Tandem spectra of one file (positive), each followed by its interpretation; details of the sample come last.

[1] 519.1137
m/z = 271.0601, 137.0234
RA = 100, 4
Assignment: [M+H]+ of C24H22O13; probably O=C(O)CC(=O)OCC1OC(Oc2cc(O)c3c(=O)cc(-c4ccc(O)cc4)oc3c2)C(O)C(O)C1O or a near isomer. CE 27.5.
Peaks:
- 271.0601 C15H11O5+

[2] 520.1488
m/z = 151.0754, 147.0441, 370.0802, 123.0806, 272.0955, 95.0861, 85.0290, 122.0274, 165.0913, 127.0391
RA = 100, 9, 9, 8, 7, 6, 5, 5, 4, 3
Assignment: Small ions: 151.0754 C9H11O2+, 123.0806 C8H11O+, 95.0861 C7H11+. Candidate ion formulas, none certain: C21H30NO12S+ (score 0.17, explains 85%). CE 27.5.

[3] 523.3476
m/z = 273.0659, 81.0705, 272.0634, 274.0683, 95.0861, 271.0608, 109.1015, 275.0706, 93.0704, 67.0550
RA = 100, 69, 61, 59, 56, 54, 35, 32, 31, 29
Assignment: Small ions: 109.1015 C8H13+, 95.0861 C7H11+, 93.0704 C7H9+. CE 27.5.

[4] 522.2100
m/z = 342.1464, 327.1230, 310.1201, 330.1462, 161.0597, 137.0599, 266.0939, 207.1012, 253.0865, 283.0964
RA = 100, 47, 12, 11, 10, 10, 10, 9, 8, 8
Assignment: Mass differences fit C6H12O6 to 342.1464. Small ions: 137.0599 C8H9O2+. Candidate ion formulas, none certain: C22H37NO11P+ (score 0.49, explains 97%); C27H33NNaO8+ (score 0.15, explains 97%). CE 27.5.

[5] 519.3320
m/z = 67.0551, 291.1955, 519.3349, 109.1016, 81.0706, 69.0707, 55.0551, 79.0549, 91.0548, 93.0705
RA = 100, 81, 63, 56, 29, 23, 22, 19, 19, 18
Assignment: Tentative composition C30H47O7+. CE 27.5.
Peaks:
- 55.0551 C4H7+
- 67.0551 C5H7+
- 69.0707 C5H9+
- 79.0549 C6H7+
- 81.0706 C6H9+
- 91.0548 C7H7+
- 93.0705 C7H9+
- 109.1016 C8H13+
- 291.1955 C18H27O3+
- 519.3349 C30H47O7+ (precursor)

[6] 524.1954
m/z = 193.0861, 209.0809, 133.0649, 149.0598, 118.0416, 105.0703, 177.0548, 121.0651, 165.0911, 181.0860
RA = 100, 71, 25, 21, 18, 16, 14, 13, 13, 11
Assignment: Tentative composition C25H34NO9S+. CE 27.5.
Peaks:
- 105.0703 C8H9+
- 118.0416 C8H6O+•
- 121.0651 C8H9O+
- 133.0649 C9H9O+
- 149.0598 C9H9O2+
- 165.0911 C10H13O2+
- 177.0548 C10H9O3+
- 181.0860 C10H13O3+
- 193.0861 C11H13O3+
- 209.0809 C11H13O4+

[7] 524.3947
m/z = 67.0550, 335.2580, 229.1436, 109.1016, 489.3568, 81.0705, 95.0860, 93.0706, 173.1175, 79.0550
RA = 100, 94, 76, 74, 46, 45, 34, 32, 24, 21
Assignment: Tentative composition C30H54NO6+. CE 27.5.
Peaks:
- 67.0550 C5H7+
- 79.0550 C6H7+
- 81.0705 C6H9+
- 93.0706 C7H9+
- 95.0860 C7H11+
- 109.1016 C8H13+
- 173.1175 C9H17O3+
- 229.1436 C12H21O4+
- 335.2580 C21H35O3+
- 489.3568 C30H49O5+ loss of H2O + NH3

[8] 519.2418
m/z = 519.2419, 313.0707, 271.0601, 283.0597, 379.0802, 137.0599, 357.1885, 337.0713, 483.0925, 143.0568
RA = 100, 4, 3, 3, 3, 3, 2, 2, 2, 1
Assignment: Mass differences fit C6H10O5 to 357.1885. Small ions: 137.0599 C8H9O2+. CE 27.5.

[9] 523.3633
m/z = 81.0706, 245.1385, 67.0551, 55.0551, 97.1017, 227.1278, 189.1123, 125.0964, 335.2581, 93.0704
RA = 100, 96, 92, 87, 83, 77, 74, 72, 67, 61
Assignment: Tentative composition C30H51O7+. CE 27.5.
Peaks:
- 55.0551 C4H7+
- 67.0551 C5H7+
- 81.0706 C6H9+
- 93.0704 C7H9+
- 97.1017 C7H13+
- 125.0964 C8H13O+
- 189.1123 C9H17O4+
- 227.1278 C12H19O4+
- 245.1385 C12H21O5+
- 335.2581 C21H35O3+

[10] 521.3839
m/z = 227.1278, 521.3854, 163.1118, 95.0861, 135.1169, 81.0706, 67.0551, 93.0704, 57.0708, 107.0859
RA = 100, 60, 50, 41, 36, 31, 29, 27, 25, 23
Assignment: Tentative composition C31H53O6+. CE 27.5.
Peaks:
- 57.0708 C4H9+
- 67.0551 C5H7+
- 81.0706 C6H9+
- 93.0704 C7H9+
- 95.0861 C7H11+
- 107.0859 C8H11+
- 135.1169 C10H15+
- 163.1118 C11H15O+
- 227.1278 C12H19O4+
- 521.3854 C31H53O6+ (precursor)

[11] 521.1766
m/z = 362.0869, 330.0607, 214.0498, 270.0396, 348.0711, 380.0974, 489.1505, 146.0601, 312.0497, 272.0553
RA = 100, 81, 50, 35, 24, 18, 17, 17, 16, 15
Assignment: Mass differences fit CH4O to 489.1505. Candidate ion formulas, none certain: C24H29N2O11+ (score 0.69, explains 100%). Under C24H29N2O11+: fragments: 489.1505 C23H25N2O10+, 380.0974 C17H18NO9+, 362.0869 C17H16NO8+, 348.0711 C16H14NO8+, 330.0607 C16H12NO7+, 312.0497 C16H10NO6+, 272.0553 C14H10NO5+, 270.0396 C14H8NO5+, 214.0498 C12H8NO3+, 146.0601 C9H8NO+. CE 27.5.

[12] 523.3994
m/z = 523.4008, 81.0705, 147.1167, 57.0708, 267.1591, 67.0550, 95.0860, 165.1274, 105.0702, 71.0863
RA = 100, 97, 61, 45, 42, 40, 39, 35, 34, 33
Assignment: Small ions: 165.1274 C11H17O+, 147.1167 C11H15+, 105.0702 C8H9+, 95.0860 C7H11+. CE 27.5.

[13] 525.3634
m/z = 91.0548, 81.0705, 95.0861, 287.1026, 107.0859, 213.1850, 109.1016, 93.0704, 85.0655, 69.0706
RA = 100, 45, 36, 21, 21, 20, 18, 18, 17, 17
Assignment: Small ions: 109.1016 C8H13+, 107.0859 C8H11+, 95.0861 C7H11+, 93.0704 C7H9+, 91.0548 C7H7+. Commonly read as 91.0548 (benzyl or tropylium), though other structures fit. CE 27.5.

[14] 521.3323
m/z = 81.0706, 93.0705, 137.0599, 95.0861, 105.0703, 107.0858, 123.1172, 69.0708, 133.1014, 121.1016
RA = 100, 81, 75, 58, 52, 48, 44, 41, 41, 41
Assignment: Ion C26H49O10+, likely [M+H]+ of C26H48O10; structure open. CE 27.5.
Peaks:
- 69.0708 C5H9+
- 81.0706 C6H9+
- 93.0705 C7H9+
- 95.0861 C7H11+
- 105.0703 C8H9+
- 107.0858 C8H11+
- 121.1016 C9H13+
- 123.1172 C9H15+
- 133.1014 C10H13+
- 137.0599 C8H9O2+

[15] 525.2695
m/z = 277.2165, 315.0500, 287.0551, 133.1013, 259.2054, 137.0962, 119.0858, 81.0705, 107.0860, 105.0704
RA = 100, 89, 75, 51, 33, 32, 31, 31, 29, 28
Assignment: Ion C27H41O10+, likely [M+H]+ of C27H40O10; structure open. CE 27.5.
Peaks:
- 81.0705 C6H9+
- 105.0704 C8H9+
- 107.0860 C8H11+
- 119.0858 C9H11+
- 133.1013 C10H13+
- 137.0962 C9H13O+
- 259.2054 C18H27O+
- 277.2165 C18H29O2+
- 287.0551 C15H11O6+

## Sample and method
Study organism: Wisteria sinensis
Instrument: Q Exactive
Data set: Reference metabolome of Wisteria sinensis, several tissues, redundant spectra removed
